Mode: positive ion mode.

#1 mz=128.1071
70.066:4[C4H8N+] 71.050:39[C4H7O+] 72.045:12[C3H6NO+] 82.038:4 82.066:27[C5H8N+] 84.045:5[C4H6NO+] 85.029:8 85.048:10 86.032:16 86.061:91[C4H8NO+] 86.097:53[C5H12N+] 98.013:4 99.044:9 100.048:39 100.076:17[C5H10NO+] 105.004:4 110.032:10 110.043:12 110.060:6 111.027:47 128.107:100[C7H14NO+ (precursor)]
Result: Ion C7H14NO+, likely [M+H]+ of C7H13NO; structure open. (p = 0.77). Eluted at 6.3 min.

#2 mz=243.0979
73.029:30[C3H5O2+] 81.034:8[C5H5O+] 83.050:11[C5H7O+] 84.082:14[C5H10N+] 85.029:9[C4H5O2+] 85.102:5[C6H13+] 93.034:7[C6H5O+] 95.013:84[C5H3O2+] 95.086:6[C7H11+] 97.029:27[C5H5O2+] 99.045:11[C5H7O2+] 105.071:5[C8H9+] 109.029:8[C6H5O2+] 111.044:27[C6H7O2+] 115.039:23[C5H7O3+] 117.055:14[C5H9O3+] 123.044:5[C7H7O2+] 127.050:100[C5H7N2O2+] 133.066:5 135.045:14[C8H7O2+] 135.092:5[C8H11N2+] 139.040:16[C7H7O3+] 142.087:23[C7H12NO2+] 147.092:7[C9H11N2+] 151.039:18[C8H7O3+] 161.060:5 169.050:6[C8H9O4+] 172.087:6 175.061:5[C7H11O5+] 177.055:42 189.103:8 197.129:6 207.066:8 207.114:6 225.076:24 225.124:5
Result: Best ion formula, uncertain: C10H15N2O5+. Another ion of the same compound would help confirm this. (p = 0.64). Eluted at 6.3 min.

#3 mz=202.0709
72.045:10[C3H6NO+] 84.045:9[C4H6NO+] 86.097:13[C5H12N+] 87.100:14 96.045:25[C5H6NO+] 98.060:8[C5H8NO+] 112.040:12[C5H6NO2+] 113.024:9[C5H5O3+] 114.055:23[C5H8NO2+] 123.079:100 124.039:14[C6H6NO2+] 125.023:10[C6H5O3+] 129.111:9 142.050:43[C6H8NO3+] 154.106:5 160.060:9[C6H10NO4+] 174.132:9 184.061:10[C8H10NO4+] 184.076:4
Result: Ion formula C8H12NO5+; adduct and structure open. (p = 0.99). Eluted at 6.3 min.
Chance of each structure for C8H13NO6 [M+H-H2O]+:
CC(=O)NC1C(=O)OC(CO)C(O)C1O 0.08
CC(=O)NC(C=O)C(O)C(=O)C(O)CO (in silico) 0.03
none of these 0.89

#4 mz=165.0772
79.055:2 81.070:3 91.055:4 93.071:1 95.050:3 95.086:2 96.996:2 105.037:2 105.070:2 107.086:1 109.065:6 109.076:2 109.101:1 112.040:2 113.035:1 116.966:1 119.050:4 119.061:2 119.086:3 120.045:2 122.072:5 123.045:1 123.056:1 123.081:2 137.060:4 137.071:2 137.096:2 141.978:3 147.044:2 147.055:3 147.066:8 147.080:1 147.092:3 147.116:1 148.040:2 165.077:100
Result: Ion C7H9N4O+, likely [M+H]+ of C7H8N4O; structure open. Eluted at 6.3 min.

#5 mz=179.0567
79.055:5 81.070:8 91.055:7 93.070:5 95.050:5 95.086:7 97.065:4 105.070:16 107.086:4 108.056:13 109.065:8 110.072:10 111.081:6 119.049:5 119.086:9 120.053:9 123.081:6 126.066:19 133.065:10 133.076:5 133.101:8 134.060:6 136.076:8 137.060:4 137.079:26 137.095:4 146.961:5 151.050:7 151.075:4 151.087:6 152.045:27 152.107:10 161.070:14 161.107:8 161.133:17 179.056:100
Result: Losses from the precursor: HCN to 152.045. By mass alone: 152.045 C6H6N3O2+, 151.050 C7H7N2O2+, 137.060 C8H9O2+, 134.060 C8H8NO+, 119.049 C8H7O+, 109.065 C7H9O+, 108.056 C5H6N3+, 105.070 C8H9+, 97.065 C6H9O+. Formula: undetermined. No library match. Eluted at 6.3 min.

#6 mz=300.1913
70.066:82[C4H8N+] 86.097:21[C5H12N+] 150.078:5 183.149:11[C10H19N2O+] 187.108:100[C8H15N2O3+] 211.144:10[C11H19N2O2+] 300.192:15[C14H26N3O4+ (precursor)]
Result: Ion C14H26N3O4+, likely [M+H]+ of C14H25N3O4; structure open. Likely class: Carboxylic acids and derivatives. (p = 1.00). Eluted at 6.3 min.
Chance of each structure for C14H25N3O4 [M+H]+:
Ile-Pro-Ala, CCC(C)C(N)C(=O)N1CCCC1C(=O)NC(C)C(=O)O 0.16
Leu-Pro-Ala, CC(C)CC(N)C(=O)N1CCCC1C(=O)NC(C)C(=O)O 0.11
none of these 0.73

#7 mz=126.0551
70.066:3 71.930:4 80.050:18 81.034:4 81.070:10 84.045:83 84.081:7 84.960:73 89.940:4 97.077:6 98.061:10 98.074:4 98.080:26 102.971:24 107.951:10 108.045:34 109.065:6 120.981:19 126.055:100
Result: Ion C6H8NO2+, likely [M+H]+ of C6H7NO2; structure open. Eluted at 6.4 min.

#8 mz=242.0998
70.066:16[C4H8N+] 71.086:12[C5H11+] 72.938:11 73.029:29[C3H5O2+] 79.055:10[C6H7+] 81.034:13[C5H5O+] 83.050:11[C5H7O+] 84.081:27[C5H10N+] 85.029:30[C4H5O2+] 87.045:11[C4H7O2+] 90.948:29 95.013:84[C5H3O2+] 95.050:11[C6H7O+] 97.029:59[C5H5O2+] 107.050:9[C7H7O+] 108.958:10 111.045:65[C6H7O2+] 115.039:100[C5H7O3+] 125.961:15 127.050:32 133.050:28[C5H9O4+] 135.044:22[C8H7O2+] 139.039:15[C7H7O3+] 142.086:41[C7H12NO2+] 151.039:12[C8H7O3+] 158.998:33 161.961:10 170.060:9 177.054:33 189.055:11 189.103:9 197.129:9 207.114:9 220.014:38 225.075:42 225.123:14
Result: Likely pantothenic acid, CC(C)(CO)C(O)C(=O)NCCC(=O)O (C9H17NO5, [M+Na]+). Likely class: Organooxygen compounds. A better scan would help confirm this. (p = 0.74). Eluted at 6.4 min.
Chance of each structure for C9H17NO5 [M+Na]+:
pantothenic acid, CC(C)(CO)C(O)C(=O)NCCC(=O)O 0.74
CC(C)(CO)C(O)C(=O)OCCC(N)=O 0.09
2-[(2,4-dihydroxy-3,3-dimethylbutanoyl)amino]propanoic acid, CC(NC(=O)C(O)C(C)(C)CO)C(=O)O 0.04
none of these 0.13

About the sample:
Organism: Streptomyces scabiei
Acquired on: Q Exactive
Sample metadata: strain: 87.22; extract: ethyl acetate; genotype: wild type; medium: modified MYM agar
Dataset: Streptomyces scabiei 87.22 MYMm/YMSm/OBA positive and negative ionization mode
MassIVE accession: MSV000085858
